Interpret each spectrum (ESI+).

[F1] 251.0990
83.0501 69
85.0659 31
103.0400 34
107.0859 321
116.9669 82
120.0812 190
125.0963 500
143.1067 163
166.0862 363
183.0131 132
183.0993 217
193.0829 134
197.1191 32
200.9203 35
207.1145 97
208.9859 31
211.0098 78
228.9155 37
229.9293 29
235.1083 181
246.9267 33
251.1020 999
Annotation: Small ions: 143.1067 C8H15O2+, 125.0963 C8H13O+, 120.0812 C8H10N+. Possible markers: 120.0812 (phenylalanine immonium). Formula: undetermined. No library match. Observed at 57 s.

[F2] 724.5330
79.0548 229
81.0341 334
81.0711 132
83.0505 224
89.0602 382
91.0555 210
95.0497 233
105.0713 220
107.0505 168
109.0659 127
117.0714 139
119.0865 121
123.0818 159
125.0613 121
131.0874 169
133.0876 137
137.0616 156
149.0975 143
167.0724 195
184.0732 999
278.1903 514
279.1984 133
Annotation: Small ions: 95.0497 C6H7O+, 89.0602 C4H9O2+, 81.0341 C5H5O+, 79.0548 C6H7+. Possible markers: 89.0602 (polyethylene glycol unit). Formula: undetermined. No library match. Observed at 233 s.

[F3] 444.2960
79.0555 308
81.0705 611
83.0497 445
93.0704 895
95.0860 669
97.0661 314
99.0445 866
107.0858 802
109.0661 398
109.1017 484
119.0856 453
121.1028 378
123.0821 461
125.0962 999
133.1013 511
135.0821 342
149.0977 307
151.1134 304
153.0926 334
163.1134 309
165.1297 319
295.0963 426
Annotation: Ion formula C23H42NO7+; adduct and structure open. Observed at 271 s.

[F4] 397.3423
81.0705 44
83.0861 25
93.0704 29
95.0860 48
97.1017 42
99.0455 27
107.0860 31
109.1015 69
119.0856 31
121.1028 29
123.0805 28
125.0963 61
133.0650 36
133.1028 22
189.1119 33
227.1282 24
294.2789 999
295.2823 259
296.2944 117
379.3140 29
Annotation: [M]+ of C23H45N2O3; a weak lead is CCCCCCC=CCCCCCCCC(=O)NCCC[N+](C)(C)CC(=O)O or something close to it. Observed at 300 s.
Peak formulas, by exact mass: 81.0705: C6H9+; 95.0860: C7H11+; 97.1017: C7H13+; 109.1015: C8H13+; 125.0963: C8H13O+; 294.2789: C19H36NO+; 296.2944: C19H38NO+
Chance of each structure for C23H45N2O3 [M]+: CCCCCCC=CCCCCCCCC(=O)NCCC[N+](C)(C)CC(=O)O, p=0.42; none of these, p=0.58

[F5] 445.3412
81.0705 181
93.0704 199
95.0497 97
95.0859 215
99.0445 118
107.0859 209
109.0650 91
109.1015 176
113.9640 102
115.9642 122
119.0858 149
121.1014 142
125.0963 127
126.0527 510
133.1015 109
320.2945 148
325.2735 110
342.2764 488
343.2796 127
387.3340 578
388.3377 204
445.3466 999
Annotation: Small ions: 133.1015 C10H13+, 125.0963 C8H13O+, 121.1014 C9H13+, 119.0858 C9H11+, 109.1015 C8H13+, 109.0650 C7H9O+, 107.0859 C8H11+, 99.0445 C5H7O2+, 95.0859 C7H11+, 95.0497 C6H7O+, 93.0704 C7H9+, 81.0705 C6H9+. Formula: undetermined. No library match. Observed at 307 s.

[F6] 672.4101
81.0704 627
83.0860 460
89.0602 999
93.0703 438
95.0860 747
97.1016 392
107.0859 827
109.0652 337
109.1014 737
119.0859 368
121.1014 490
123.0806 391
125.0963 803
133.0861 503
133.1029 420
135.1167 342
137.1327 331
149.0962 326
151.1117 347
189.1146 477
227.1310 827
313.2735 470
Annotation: Ranked ion formulas (unconfirmed): C38H58NO9+ (score 0.65, explains 96%). The first would be C38H57NO9 as [M+H]+. Under C38H58NO9+: peaks explained: 313.2735 C19H37O3+, 151.1117 C10H15O+, 149.0962 C10H13O+, 137.1327 C10H17+, 135.1167 C10H15+, 125.0963 C8H13O+, 123.0806 C8H11O+, 121.1014 C9H13+, 119.0859 C9H11+, 109.1014 C8H13+, 109.0652 C7H9O+, 107.0859 C8H11+, 97.1016 C7H13+, 95.0860 C7H11+, 93.0703 C7H9+, 83.0860 C6H11+, 81.0704 C6H9+. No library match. Observed at 309 s.

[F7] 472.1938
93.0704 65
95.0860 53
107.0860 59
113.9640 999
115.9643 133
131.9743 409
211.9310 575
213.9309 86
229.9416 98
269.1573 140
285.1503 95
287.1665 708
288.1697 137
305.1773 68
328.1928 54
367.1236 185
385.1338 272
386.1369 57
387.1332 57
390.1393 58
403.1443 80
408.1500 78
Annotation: Small ions: 107.0860 C8H11+, 95.0860 C7H11+, 93.0704 C7H9+. Formula: undetermined. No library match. Observed at 325 s.

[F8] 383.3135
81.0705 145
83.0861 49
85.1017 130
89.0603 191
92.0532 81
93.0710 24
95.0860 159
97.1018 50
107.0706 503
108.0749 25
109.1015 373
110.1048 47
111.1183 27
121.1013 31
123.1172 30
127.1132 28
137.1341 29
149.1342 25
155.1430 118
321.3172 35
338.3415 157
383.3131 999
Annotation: Small ions: 155.1430 C10H19O+, 123.1172 C9H15+, 121.1013 C9H13+, 109.1015 C8H13+, 107.0706 C4H11O3+, 97.1018 C7H13+, 95.0860 C7H11+, 89.0603 C4H9O2+, 85.1017 C6H13+, 83.0861 C6H11+, 81.0705 C6H9+. Possible markers: 89.0603 (polyethylene glycol unit). Formula: undetermined. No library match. Observed at 356 s.

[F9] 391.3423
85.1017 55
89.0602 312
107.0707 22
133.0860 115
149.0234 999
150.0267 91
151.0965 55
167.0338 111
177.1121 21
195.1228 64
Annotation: Ion formula C22H47O5+; adduct and structure open. May be an in-source fragment. Observed at 365 s.

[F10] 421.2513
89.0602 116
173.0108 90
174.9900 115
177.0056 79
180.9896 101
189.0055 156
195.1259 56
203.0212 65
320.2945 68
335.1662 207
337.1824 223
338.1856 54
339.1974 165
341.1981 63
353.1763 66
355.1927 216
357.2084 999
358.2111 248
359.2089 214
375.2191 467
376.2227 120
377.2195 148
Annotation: Small ions: 89.0602 C4H9O2+. Formula: undetermined. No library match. Observed at 365 s.

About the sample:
Listed for the study as a whole: Homo sapiens, environmental samples
Instrument: Orbitrap (Q-Exactive)
Study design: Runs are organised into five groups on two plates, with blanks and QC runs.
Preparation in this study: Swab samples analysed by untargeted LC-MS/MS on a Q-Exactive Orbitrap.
Material: swab
